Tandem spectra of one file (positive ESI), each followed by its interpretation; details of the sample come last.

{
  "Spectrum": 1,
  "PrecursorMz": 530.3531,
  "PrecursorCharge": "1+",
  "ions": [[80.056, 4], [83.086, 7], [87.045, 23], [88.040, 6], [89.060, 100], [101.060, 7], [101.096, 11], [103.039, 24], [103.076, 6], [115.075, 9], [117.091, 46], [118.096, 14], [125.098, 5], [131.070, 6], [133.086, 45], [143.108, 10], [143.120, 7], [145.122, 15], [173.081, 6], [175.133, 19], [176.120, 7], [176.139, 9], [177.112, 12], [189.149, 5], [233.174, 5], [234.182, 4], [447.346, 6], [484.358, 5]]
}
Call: Tentative composition C24H52NO11+. Elutes at 3.9 min.
Fragment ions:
233.174: C12H25O4+
189.149: C10H21O3+
175.133: C9H19O3+
173.081: C8H13O4+
145.122: C8H17O2+
131.070: C6H11O3+
117.091: C6H13O2+
115.075: C6H11O2+
103.076: C5H11O2+
103.039: C4H7O3+
101.096: C6H13O+
101.060: C5H9O2+
89.060: C4H9O2+
88.040: C3H6NO2+
87.045: C4H7O2+
83.086: C6H11+

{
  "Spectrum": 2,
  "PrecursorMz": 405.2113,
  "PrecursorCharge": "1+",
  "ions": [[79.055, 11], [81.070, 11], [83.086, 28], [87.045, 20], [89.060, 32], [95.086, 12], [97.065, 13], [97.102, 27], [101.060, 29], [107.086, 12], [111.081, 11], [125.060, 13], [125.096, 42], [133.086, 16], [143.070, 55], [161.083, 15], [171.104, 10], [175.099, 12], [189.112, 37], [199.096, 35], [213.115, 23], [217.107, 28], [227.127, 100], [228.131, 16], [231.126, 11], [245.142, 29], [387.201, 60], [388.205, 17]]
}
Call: Tentative composition C19H33O9+. Elutes at 3.6 min.
Fragment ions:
387.201: C19H31O8+ (H2O lost)
227.127: C12H19O4+
217.107: C10H17O5+
199.096: C10H15O4+
189.112: C9H17O4+
143.070: C7H11O3+
125.096: C8H13O+
125.060: C7H9O2+
111.081: C7H11O+
107.086: C8H11+
101.060: C5H9O2+
97.102: C7H13+
97.065: C6H9O+
95.086: C7H11+
89.060: C4H9O2+
87.045: C4H7O2+
83.086: C6H11+
81.070: C6H9+
79.055: C6H7+

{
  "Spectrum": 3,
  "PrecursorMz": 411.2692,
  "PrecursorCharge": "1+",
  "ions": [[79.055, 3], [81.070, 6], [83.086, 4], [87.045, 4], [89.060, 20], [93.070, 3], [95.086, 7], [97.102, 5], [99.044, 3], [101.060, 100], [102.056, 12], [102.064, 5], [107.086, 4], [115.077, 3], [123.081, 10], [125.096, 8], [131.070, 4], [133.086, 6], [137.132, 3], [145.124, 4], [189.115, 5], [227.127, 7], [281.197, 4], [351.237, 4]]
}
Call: Low-mass fragments fit 125.096 C8H13O+, 123.081 C8H11O+, 101.060 C5H9O2+, 95.086 C7H11+, 89.060 C4H9O2+, 81.070 C6H9+. Formula: undetermined. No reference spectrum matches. Elutes at 3.8 min.

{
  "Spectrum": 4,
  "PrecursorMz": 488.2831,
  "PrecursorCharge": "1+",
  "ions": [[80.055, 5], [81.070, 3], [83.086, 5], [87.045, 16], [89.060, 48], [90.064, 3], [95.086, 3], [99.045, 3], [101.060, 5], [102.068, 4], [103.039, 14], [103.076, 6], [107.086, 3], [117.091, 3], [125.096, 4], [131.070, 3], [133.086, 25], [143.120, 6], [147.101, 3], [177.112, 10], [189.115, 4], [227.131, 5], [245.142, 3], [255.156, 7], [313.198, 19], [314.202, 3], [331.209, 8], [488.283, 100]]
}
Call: Low-mass fragments fit 131.070 C6H11O3+, 125.096 C8H13O+, 117.091 C6H13O2+, 107.086 C8H11+, 103.076 C5H11O2+, 103.039 C4H7O3+, 101.060 C5H9O2+, 99.045 C5H7O2+, 95.086 C7H11+, 89.060 C4H9O2+, 87.045 C4H7O2+, 83.086 C6H11+, 81.070 C6H9+. Formula: undetermined. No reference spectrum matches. Elutes at 3.6 min.

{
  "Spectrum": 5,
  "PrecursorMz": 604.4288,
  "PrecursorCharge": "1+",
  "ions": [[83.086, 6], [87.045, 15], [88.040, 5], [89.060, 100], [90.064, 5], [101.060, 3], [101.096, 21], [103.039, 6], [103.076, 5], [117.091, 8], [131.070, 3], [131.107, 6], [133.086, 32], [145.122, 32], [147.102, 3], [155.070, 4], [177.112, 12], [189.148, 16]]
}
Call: Low-mass fragments fit 145.122 C8H17O2+, 131.107 C7H15O2+, 117.091 C6H13O2+, 103.039 C4H7O3+, 101.096 C6H13O+, 89.060 C4H9O2+, 87.045 C4H7O2+, 83.086 C6H11+. Formula: undetermined. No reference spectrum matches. Elutes at 3.9 min.

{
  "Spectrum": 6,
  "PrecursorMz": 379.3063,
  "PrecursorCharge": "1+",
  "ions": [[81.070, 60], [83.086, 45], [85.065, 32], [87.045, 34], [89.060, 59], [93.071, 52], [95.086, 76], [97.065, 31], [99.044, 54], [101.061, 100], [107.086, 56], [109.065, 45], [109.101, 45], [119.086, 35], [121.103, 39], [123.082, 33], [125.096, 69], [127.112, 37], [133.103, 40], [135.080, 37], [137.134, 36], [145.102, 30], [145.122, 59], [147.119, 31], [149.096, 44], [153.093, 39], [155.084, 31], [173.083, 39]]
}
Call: Low-mass fragments fit 173.083 C9H9N4+, 149.096 C10H13O+, 145.122 C8H17O2+, 145.102 C11H13+, 135.080 C9H11O+, 127.112 C8H15O+, 125.096 C8H13O+, 119.086 C9H11+, 109.101 C8H13+, 109.065 C7H9O+, 107.086 C8H11+, 99.044 C5H7O2+, 97.065 C6H9O+, 95.086 C7H11+, 89.060 C4H9O2+, 85.065 C5H9O+, 83.086 C6H11+, 81.070 C6H9+. Formula: undetermined. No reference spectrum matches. Elutes at 3.6 min.

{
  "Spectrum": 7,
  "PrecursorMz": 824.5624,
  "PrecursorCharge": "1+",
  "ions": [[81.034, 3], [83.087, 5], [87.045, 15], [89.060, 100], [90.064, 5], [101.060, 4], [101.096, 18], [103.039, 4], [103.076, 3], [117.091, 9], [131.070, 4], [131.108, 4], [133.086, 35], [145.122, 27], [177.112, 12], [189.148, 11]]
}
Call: Low-mass fragments fit 145.122 C8H17O2+, 117.091 C6H13O2+, 101.096 C6H13O+, 89.060 C4H9O2+, 87.045 C4H7O2+. Formula: undetermined. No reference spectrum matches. Elutes at 4.0 min.

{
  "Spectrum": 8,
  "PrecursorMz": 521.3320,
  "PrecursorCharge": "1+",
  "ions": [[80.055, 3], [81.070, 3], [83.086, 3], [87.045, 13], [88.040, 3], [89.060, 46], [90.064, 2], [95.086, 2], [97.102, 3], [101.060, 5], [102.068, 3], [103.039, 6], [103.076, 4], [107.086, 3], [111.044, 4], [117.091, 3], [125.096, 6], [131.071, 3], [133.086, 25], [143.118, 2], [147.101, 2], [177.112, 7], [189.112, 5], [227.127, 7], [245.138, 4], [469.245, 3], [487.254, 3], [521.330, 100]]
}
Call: Candidate ion formulas, none certain: C26H49O10+, score 0.78. The first would be C26H48O10 as [M+H]+. Assuming C26H49O10+: fragment formulas: 189.112 C9H17O4+, 147.101 C7H15O3+, 131.071 C6H11O3+, 125.096 C8H13O+, 117.091 C6H13O2+, 111.044 C6H7O2+, 107.086 C8H11+, 103.076 C5H11O2+, 103.039 C4H7O3+, 101.060 C5H9O2+, 97.102 C7H13+, 95.086 C7H11+, 89.060 C4H9O2+, 87.045 C4H7O2+, 83.086 C6H11+, 81.070 C6H9+. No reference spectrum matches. Elutes at 3.8 min.

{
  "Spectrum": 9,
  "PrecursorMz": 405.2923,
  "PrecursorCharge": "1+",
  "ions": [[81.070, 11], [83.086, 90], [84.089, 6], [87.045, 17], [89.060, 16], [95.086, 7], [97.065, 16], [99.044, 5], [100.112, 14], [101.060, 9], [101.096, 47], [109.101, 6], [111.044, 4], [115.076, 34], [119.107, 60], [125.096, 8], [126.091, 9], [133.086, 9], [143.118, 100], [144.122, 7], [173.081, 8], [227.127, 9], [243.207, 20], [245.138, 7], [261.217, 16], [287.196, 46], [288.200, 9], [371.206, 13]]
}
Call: Low-mass fragments fit 143.118 C7H15N2O+, 126.091 C7H12NO+, 125.096 C8H13O+, 119.107 C6H15O2+, 115.076 C6H11O2+, 109.101 C8H13+, 101.096 C6H13O+, 101.060 C5H9O2+, 100.112 C6H14N+, 97.065 C6H9O+, 95.086 C7H11+, 89.060 C4H9O2+, 87.045 C4H7O2+, 83.086 C6H11+, 81.070 C6H9+. Formula: undetermined. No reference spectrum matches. Elutes at 3.7 min.

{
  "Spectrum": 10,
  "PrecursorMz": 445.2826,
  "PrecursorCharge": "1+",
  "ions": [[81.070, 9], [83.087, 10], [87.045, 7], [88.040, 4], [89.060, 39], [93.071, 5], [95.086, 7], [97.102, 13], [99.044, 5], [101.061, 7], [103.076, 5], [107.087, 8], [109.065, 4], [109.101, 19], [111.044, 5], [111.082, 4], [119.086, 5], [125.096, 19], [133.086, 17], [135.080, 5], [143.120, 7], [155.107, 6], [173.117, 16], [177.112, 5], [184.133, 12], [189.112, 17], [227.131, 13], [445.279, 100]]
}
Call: Low-mass fragments fit 155.107 C9H15O2+, 135.080 C9H11O+, 125.096 C8H13O+, 119.086 C9H11+, 111.044 C6H7O2+, 109.101 C8H13+, 109.065 C7H9O+, 103.076 C5H11O2+, 99.044 C5H7O2+, 97.102 C7H13+, 95.086 C7H11+, 89.060 C4H9O2+, 88.040 C3H6NO2+, 87.045 C4H7O2+, 81.070 C6H9+. Candidate ion formulas, none certain: C22H42N2O5P+, score 0.27. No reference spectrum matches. Elutes at 3.8 min.

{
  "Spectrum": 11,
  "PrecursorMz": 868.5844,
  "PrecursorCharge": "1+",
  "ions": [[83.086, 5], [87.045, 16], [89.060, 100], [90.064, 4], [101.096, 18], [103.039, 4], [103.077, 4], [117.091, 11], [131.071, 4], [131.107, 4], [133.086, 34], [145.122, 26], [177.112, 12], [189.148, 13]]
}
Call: Low-mass fragments fit 145.122 C8H17O2+, 117.091 C6H13O2+, 101.096 C6H13O+, 89.060 C4H9O2+, 87.045 C4H7O2+, 83.086 C6H11+. Formula: undetermined. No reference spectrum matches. Elutes at 4.0 min.

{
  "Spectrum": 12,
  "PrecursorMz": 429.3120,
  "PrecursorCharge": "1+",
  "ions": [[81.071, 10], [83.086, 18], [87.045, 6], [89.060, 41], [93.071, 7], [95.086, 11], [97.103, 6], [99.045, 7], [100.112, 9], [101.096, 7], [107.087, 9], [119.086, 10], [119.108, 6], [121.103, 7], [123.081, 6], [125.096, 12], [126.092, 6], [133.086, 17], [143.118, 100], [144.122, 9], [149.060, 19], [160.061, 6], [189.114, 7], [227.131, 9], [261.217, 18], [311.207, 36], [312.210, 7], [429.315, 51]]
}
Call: Low-mass fragments fit 126.092 C7H12NO+, 125.096 C8H13O+, 123.081 C8H11O+, 119.086 C9H11+, 101.096 C6H13O+, 100.112 C6H14N+, 99.045 C5H7O2+, 95.086 C7H11+, 89.060 C4H9O2+, 83.086 C6H11+. Formula: undetermined. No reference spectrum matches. Elutes at 3.9 min.

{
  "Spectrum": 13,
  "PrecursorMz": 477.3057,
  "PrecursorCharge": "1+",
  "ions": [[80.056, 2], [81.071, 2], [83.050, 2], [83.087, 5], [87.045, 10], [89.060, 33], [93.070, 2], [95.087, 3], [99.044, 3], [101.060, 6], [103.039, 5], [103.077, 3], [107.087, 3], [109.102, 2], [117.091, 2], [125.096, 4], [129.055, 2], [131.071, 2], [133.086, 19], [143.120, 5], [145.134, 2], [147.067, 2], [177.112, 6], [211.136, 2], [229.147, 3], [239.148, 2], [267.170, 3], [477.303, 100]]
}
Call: Low-mass fragments fit 147.067 C7H7N4+, 145.134 C7H17N2O+, 131.071 C6H11O3+, 129.055 C6H9O3+, 125.096 C8H13O+, 117.091 C6H13O2+, 109.102 C8H13+, 103.039 C4H7O3+, 101.060 C5H9O2+, 99.044 C5H7O2+, 93.070 C7H9+, 89.060 C4H9O2+, 87.045 C4H7O2+, 83.050 C5H7O+. Formula: undetermined. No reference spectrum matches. Elutes at 3.8 min.

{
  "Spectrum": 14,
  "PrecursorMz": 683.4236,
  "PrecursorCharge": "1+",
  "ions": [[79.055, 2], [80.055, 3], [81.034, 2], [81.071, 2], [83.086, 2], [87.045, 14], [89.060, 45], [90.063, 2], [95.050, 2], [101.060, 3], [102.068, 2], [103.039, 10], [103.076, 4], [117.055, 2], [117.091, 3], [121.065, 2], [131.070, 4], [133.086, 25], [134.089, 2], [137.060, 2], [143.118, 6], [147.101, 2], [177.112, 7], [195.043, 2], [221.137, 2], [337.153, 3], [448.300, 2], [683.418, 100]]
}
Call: Low-mass fragments fit 143.118 C7H15N2O+, 131.070 C6H11O3+, 117.091 C6H13O2+, 103.076 C5H11O2+, 103.039 C4H7O3+, 101.060 C5H9O2+, 89.060 C4H9O2+, 87.045 C4H7O2+. Candidate ion formulas, none certain: C32H64N2O11P+, score 0.15. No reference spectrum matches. Elutes at 3.7 min.

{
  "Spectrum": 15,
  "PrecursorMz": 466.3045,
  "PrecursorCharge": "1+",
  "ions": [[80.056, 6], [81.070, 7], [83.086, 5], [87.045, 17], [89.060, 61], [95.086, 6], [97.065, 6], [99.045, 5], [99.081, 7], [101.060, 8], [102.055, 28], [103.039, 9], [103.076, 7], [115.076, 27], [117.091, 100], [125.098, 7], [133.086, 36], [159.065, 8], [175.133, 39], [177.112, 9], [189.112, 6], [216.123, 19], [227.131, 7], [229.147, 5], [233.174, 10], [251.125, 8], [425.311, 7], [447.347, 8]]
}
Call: Low-mass fragments fit 117.091 C6H13O2+, 115.076 C6H11O2+, 103.076 C5H11O2+, 103.039 C4H7O3+, 102.055 C4H8NO2+, 101.060 C5H9O2+, 99.081 C6H11O+, 97.065 C6H9O+, 95.086 C7H11+, 89.060 C4H9O2+, 87.045 C4H7O2+, 83.086 C6H11+, 81.070 C6H9+. Formula: undetermined. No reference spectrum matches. Elutes at 3.7 min.

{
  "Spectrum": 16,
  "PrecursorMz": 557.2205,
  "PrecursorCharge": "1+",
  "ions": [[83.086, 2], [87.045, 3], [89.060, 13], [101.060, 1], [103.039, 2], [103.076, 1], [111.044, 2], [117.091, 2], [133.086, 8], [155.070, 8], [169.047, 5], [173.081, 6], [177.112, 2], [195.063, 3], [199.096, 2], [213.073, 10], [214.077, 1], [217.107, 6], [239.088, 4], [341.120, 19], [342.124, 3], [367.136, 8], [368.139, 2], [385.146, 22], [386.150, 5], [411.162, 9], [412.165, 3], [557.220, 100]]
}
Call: Ion C24H38NaO13+, likely [M+Na]+ of C24H38O13; structure open. Class: Carboxylic acids and derivatives. Elutes at 3.7 min.
Fragment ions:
557.220: C24H38NaO13+ precursor
411.162: C18H28NaO9+
217.107: C10H17O5+
213.073: C8H14NaO5+
199.096: C10H15O4+
195.063: C8H12NaO4+
173.081: C8H13O4+
169.047: C6H10NaO4+
155.070: C8H11O3+
117.091: C6H13O2+
111.044: C6H7O2+
103.076: C5H11O2+
103.039: C4H7O3+
101.060: C5H9O2+
89.060: C4H9O2+
87.045: C4H7O2+
83.086: C6H11+
Possible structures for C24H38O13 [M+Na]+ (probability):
O=C(O)CCCCC(=O)OCCOC(=O)CCCCC(=O)OCCOC(=O)CCCCC(=O)OCCO (in silico): 14%
other: 86%

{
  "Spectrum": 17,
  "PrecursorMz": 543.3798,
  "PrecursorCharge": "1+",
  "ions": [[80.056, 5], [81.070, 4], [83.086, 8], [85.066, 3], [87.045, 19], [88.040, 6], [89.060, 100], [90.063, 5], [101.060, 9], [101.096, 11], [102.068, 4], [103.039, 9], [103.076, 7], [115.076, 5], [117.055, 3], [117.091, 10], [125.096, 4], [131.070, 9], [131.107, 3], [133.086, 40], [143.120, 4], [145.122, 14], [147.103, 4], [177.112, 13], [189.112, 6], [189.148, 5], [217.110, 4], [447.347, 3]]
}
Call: Low-mass fragments fit 145.122 C8H17O2+, 131.070 C6H11O3+, 117.091 C6H13O2+, 103.076 C5H11O2+, 103.039 C4H7O3+, 101.096 C6H13O+, 101.060 C5H9O2+, 89.060 C4H9O2+, 88.040 C3H6NO2+, 87.045 C4H7O2+, 83.086 C6H11+. Formula: undetermined. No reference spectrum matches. Elutes at 3.8 min.

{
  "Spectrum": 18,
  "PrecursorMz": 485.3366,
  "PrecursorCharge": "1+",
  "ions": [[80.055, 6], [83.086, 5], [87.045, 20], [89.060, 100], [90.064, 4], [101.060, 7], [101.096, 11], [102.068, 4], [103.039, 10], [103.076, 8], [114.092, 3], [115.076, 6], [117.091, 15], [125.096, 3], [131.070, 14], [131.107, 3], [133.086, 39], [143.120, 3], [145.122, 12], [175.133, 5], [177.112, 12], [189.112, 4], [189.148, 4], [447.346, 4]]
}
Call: Low-mass fragments fit 145.122 C8H17O2+, 131.070 C6H11O3+, 117.091 C6H13O2+, 115.076 C6H11O2+, 103.076 C5H11O2+, 103.039 C4H7O3+, 101.096 C6H13O+, 101.060 C5H9O2+, 89.060 C4H9O2+, 87.045 C4H7O2+, 83.086 C6H11+. Formula: undetermined. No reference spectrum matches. Elutes at 3.6 min.

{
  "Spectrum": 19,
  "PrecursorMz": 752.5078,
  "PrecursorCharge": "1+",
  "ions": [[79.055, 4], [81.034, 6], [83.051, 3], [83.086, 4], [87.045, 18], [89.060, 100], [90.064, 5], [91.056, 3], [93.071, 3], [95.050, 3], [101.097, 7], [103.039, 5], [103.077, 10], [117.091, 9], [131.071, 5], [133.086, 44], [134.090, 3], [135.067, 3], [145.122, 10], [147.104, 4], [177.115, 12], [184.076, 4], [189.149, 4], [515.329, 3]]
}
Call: Low-mass fragments fit 131.071 C6H11O3+, 117.091 C6H13O2+, 101.097 C6H13O+, 89.060 C4H9O2+, 87.045 C4H7O2+, 81.034 C5H5O+. Formula: undetermined. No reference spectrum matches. Elutes at 3.6 min.

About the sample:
Species: Homo sapiens
Mass spectrometer: Q Exactive
Preparation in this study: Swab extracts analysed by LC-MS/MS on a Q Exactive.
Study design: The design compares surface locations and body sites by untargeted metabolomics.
Material: skin swab
Area: left
Data set: MS Human habitat Group 3
